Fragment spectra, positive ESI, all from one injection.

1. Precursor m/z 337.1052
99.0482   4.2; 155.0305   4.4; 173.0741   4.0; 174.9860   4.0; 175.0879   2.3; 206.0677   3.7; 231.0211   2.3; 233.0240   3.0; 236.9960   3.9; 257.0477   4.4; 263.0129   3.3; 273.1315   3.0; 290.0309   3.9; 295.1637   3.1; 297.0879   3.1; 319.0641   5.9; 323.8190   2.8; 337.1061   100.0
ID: Composition C18H18NaO5+; not identified further. This ion alone may not settle the call. Eluted at 1.1 min.

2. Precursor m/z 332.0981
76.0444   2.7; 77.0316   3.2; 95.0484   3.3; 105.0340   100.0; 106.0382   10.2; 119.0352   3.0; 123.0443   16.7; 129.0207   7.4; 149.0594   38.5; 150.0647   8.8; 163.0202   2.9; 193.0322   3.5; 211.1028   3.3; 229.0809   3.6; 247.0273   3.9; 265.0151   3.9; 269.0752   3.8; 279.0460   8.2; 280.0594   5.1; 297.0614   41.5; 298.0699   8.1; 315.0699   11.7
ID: Best ion formula, uncertain: C13H18NO9+. Estimated probability 0.53. Eluted at 1.2 min.
Fragment ions: m/z 105.0340 C7H5O+; m/z 123.0443 C7H7O2+; m/z 149.0594 C9H9O2+; m/z 297.0614 C13H13O8+ (loss of H2O + NH3); m/z 315.0699 C13H15O9+ (loss of NH3)

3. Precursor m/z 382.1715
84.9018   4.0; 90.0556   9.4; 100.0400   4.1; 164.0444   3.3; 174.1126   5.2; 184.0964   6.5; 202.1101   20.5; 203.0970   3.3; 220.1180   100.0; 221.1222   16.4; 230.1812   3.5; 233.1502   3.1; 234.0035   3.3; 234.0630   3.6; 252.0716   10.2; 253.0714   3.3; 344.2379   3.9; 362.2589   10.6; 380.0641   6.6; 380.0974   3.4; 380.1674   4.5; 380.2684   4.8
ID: Tentatively Zeatin-o-glucoside, CC(=CCNc1ncnc2nc[nH]c12)COC1OC(CO)C(O)C(O)C1O or a related isomer (C16H23N5O6, [M+H]+). This scan alone may not settle the call. Estimated probability 0.54. Eluted at 1.2 min.
Fragment ions: m/z 90.0556 C3H8NO2+; m/z 100.0400 C4H6NO2+; m/z 174.1126 C8H16NO3+; m/z 184.0964 C9H14NO3+; m/z 252.0716 C9H10N5O4+
Possible structures for C16H23N5O6 [M+H]+ (probability): Zeatin-o-glucoside, CC(=CCNc1ncnc2nc[nH]c12)COC1OC(CO)C(O)C(O)C1O 0.54; other 0.46

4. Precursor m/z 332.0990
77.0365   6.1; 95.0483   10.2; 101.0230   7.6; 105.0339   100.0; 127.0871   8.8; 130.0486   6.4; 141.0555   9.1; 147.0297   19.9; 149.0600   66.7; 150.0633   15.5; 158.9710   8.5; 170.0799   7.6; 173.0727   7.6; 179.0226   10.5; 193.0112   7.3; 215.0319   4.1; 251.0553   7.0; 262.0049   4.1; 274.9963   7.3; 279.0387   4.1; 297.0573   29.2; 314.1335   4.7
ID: Likely formula C13H14O9 ([M+NH4]+, ion C13H18NO9+). This scan alone may not settle the call. Estimated probability 0.93. Eluted at 1.2 min.
Fragment ions: m/z 95.0483 C6H7O+; m/z 101.0230 C4H5O3+; m/z 105.0339 C7H5O+; m/z 141.0555 C7H9O3+; m/z 147.0297 C5H7O5+; m/z 149.0600 C9H9O2+; m/z 170.0799 C8H12NO3+; m/z 215.0319 C12H7O4+; m/z 251.0553 C12H11O6+ (loss of CH7NO3)
Possible structures for C13H14O9 [M+NH4]+ (probability): 2-benzoyloxy-3,4,5-trihydroxyhexanedioic acid, O=C(OC(C(=O)O)C(O)C(O)C(O)C(=O)O)c1ccccc1 0.45; O=C(OC(C(O)C(=O)O)C(O)C(O)C(=O)O)c1ccccc1 (in silico) 0.04; other 0.51

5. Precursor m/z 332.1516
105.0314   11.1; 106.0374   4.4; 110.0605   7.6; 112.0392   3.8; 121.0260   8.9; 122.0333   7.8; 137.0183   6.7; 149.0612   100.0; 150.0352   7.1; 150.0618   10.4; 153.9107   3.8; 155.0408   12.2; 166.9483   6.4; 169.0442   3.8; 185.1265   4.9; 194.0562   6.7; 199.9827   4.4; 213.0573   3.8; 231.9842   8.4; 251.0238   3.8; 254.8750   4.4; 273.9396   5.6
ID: Composition C18H22NO5+; not identified further. This scan alone may not settle the call. Some main peaks are unassigned, so the spectrum may be mixed. Eluted at 1.0 min.

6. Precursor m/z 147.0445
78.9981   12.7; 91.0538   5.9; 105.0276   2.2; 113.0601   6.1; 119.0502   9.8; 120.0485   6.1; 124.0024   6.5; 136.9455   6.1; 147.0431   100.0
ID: Best ion formula, uncertain: C9H7O2+. Eluted at 1.2 min.

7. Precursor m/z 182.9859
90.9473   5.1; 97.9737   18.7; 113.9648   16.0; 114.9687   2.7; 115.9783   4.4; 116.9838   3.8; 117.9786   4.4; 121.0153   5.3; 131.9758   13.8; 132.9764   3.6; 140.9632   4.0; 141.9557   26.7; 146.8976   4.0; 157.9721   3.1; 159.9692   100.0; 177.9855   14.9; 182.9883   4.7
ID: Reads as inorganic or metal-containing ion. Estimated probability 0.80. Eluted at 1.3 min.

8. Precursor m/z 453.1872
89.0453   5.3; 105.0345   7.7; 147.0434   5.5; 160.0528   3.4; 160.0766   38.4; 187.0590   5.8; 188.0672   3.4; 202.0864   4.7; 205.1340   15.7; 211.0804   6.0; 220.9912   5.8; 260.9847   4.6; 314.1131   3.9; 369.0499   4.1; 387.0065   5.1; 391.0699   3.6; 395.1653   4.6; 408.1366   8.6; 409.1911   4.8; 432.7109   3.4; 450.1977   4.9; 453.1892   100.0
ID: Likely formula C21H28N2O9 ([M+H]+, ion C21H29N2O9+). This scan alone may not settle the call. Estimated probability 0.90. Eluted at 1.3 min.
Fragment ions: m/z 105.0345 C7H5O+; m/z 147.0434 C9H7O2+; m/z 160.0766 C10H10NO+; m/z 187.0590 C8H11O5+; m/z 202.0864 C12H12NO2+; m/z 205.1340 C12H17N2O+; m/z 211.0804 C7H15O7+; m/z 220.9912 C6H5O9+; m/z 453.1892 precursor
Possible structures for C21H28N2O9 [M+H]+ (probability): CN(C)CCc1c[nH]c2ccc(OC3OC(COC(=O)CC(=O)O)C(O)C(O)C3O)cc12 (in silico) 0.10; CN(C)CCc1c[nH]c2cccc(OC3OC(COC(=O)CC(=O)O)C(O)C(O)C3O)c12 (in silico) 0.05; other 0.85

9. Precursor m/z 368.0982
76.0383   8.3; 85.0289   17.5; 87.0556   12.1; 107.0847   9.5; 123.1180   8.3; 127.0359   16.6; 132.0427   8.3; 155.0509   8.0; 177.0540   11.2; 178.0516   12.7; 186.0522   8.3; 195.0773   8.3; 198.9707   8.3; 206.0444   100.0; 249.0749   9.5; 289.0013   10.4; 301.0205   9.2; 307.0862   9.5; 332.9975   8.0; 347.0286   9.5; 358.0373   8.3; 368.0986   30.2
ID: Likely formula C16H17NO9 ([M+H]+, ion C16H18NO9+). This scan alone may not settle the call. Estimated probability 0.92. Eluted at 1.2 min.
Fragment ions: m/z 76.0383 C2H6NO2+; m/z 85.0289 C4H5O2+; m/z 107.0847 C8H11+; m/z 177.0540 C10H9O3+; m/z 206.0444 C10H8NO4+; m/z 249.0749 C13H13O5+; m/z 368.0986 precursor
Possible structures for C16H17NO9 [M+H]+ (probability): Xanthurenate-8-O-glucoside, O=C(O)c1cc(O)c2cccc(OC3OC(CO)C(O)C(O)C3O)c2n1 0.15; other 0.85

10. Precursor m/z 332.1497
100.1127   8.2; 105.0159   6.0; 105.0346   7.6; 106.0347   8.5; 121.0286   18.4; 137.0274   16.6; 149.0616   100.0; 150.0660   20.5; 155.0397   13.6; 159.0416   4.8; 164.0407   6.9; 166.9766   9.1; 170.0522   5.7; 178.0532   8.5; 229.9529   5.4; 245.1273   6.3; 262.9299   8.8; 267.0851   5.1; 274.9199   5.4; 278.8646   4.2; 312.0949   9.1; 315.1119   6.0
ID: Composition C18H22NO5+; not identified further. This scan alone may not settle the call. Some main peaks are unassigned, so the spectrum may be mixed. Eluted at 1.0 min.

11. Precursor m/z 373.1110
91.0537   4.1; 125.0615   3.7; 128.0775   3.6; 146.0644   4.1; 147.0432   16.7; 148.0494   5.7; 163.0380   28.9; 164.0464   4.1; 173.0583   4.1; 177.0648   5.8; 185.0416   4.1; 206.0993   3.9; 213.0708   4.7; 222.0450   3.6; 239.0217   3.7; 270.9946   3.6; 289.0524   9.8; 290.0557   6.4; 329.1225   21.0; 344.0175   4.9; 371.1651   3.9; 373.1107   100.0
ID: Best ion formula, uncertain: C18H15F2N4O3+. Estimated probability 0.59. Eluted at 1.3 min.
Fragment ions: m/z 91.0537 C7H7+; m/z 147.0432 C9H7O2+; m/z 163.0380 C9H7O3+; m/z 177.0648 C9H9N2O2+; m/z 185.0416 C9H7F2O2+; m/z 329.1225 C17H15F2N4O+ (loss of CO2); m/z 373.1107 precursor

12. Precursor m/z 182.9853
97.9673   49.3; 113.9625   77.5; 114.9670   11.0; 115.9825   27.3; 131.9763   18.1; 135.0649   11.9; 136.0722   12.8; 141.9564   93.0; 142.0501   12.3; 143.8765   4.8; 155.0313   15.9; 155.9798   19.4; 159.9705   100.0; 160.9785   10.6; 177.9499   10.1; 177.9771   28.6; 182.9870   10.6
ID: Reads as inorganic or metal-containing ion. Estimated probability 0.80. Eluted at 1.2 min.

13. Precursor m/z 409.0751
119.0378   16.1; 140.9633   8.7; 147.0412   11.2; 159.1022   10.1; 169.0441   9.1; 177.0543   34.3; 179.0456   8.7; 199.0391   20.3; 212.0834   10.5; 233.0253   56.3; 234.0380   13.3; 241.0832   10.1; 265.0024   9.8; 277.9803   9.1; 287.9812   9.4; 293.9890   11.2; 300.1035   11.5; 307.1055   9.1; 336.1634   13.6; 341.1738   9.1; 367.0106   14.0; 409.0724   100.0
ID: Composition C16H18NaO11+; not identified further. This scan alone may not settle the call. Eluted at 1.3 min.

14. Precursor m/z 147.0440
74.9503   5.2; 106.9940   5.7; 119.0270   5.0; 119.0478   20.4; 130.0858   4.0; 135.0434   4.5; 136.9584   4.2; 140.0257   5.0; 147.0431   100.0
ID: Best ion formula, uncertain: C9H7O2+. Eluted at 1.4 min.

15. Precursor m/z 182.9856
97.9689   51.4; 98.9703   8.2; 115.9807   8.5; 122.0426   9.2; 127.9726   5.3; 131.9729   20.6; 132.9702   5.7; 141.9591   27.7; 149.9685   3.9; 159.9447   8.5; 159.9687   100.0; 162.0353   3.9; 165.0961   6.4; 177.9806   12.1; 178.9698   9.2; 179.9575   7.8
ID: Reads as inorganic or metal-containing ion. Estimated probability 0.80. Eluted at 1.3 min.

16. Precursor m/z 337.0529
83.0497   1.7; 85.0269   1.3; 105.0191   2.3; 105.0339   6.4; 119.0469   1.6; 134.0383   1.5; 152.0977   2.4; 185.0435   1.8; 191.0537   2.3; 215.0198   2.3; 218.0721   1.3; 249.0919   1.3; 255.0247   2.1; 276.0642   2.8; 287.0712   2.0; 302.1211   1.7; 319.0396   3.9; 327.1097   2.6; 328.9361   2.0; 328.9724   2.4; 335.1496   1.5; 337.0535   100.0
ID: Composition C13H14NaO9+; not identified further. This ion alone may not settle the call. Eluted at 1.1 min.

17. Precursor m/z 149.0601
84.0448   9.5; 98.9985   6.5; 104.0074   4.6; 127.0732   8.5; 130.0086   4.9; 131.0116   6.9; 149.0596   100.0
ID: Best ion formula, uncertain: C9H9O2+. This scan alone may not settle the call. Eluted at 1.1 min.

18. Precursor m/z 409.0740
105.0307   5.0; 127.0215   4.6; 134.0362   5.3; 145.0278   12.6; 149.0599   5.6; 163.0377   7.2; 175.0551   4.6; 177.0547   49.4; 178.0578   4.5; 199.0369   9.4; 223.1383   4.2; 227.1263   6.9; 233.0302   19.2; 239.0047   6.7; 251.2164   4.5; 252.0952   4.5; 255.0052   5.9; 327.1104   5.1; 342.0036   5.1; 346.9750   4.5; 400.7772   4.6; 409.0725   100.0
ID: Best ion formula, uncertain: C16H18NaO11+. Estimated probability 0.56. Eluted at 1.3 min.
Fragment ions: m/z 105.0307 C5H6NaO+; m/z 145.0278 C9H5O2+; m/z 149.0599 C9H9O2+; m/z 177.0547 C10H9O3+; m/z 199.0369 C10H8NaO3+; m/z 233.0302 C8H9O8+; m/z 239.0047 C6H7O10+; m/z 409.0725 precursor
Possible structures for C16H18O11 [M+Na]+ (probability): O-Feruloylgalactaric acid, COc1cc(C=CC(=O)OC(C(=O)O)C(O)C(O)C(O)C(=O)O)ccc1O 0.15; other 0.85

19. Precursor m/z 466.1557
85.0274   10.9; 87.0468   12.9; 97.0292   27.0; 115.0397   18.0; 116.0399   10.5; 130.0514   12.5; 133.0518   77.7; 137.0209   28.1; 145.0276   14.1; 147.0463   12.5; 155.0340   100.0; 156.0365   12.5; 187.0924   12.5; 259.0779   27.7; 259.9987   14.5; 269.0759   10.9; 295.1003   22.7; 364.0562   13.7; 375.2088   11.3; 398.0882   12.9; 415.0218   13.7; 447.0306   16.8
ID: Best ion formula, uncertain: C18H28NO13+. Estimated probability 0.71. Eluted at 1.3 min.
Fragment ions: m/z 85.0274 C4H5O2+; m/z 97.0292 C5H5O2+; m/z 115.0397 C5H7O3+; m/z 145.0276 C9H5O2+; m/z 155.0340 C7H7O4+; m/z 295.1003 C11H19O9+

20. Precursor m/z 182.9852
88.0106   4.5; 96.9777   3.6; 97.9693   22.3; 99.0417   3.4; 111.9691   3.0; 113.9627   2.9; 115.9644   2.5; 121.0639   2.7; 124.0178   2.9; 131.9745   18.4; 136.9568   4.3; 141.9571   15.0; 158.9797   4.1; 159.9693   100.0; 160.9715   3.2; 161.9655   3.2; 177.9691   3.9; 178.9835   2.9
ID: Reads as inorganic or metal-containing ion. Estimated probability 0.80. Eluted at 1.2 min.

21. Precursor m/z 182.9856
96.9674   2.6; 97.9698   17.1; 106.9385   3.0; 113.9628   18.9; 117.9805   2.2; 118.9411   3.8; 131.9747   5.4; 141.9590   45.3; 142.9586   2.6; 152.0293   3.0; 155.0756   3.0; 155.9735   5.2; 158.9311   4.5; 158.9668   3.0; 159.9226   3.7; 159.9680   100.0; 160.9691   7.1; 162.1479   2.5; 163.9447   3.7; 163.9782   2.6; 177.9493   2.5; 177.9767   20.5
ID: Reads as inorganic or metal-containing ion. Estimated probability 0.80. Eluted at 1.0 min.

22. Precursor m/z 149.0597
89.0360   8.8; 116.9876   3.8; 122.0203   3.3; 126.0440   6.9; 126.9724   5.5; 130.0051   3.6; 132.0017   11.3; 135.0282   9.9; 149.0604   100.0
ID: Best ion formula, uncertain: C9H9O2+. This scan alone may not settle the call. Eluted at 1.3 min.

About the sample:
Source: Citrus sinensis
Instrument: maXis 4G
Preparation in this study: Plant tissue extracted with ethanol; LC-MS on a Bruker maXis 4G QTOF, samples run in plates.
Health: Sick
Strain: Ruby Red
Hlb disease rating: 4
Material: Leaf
Genotype: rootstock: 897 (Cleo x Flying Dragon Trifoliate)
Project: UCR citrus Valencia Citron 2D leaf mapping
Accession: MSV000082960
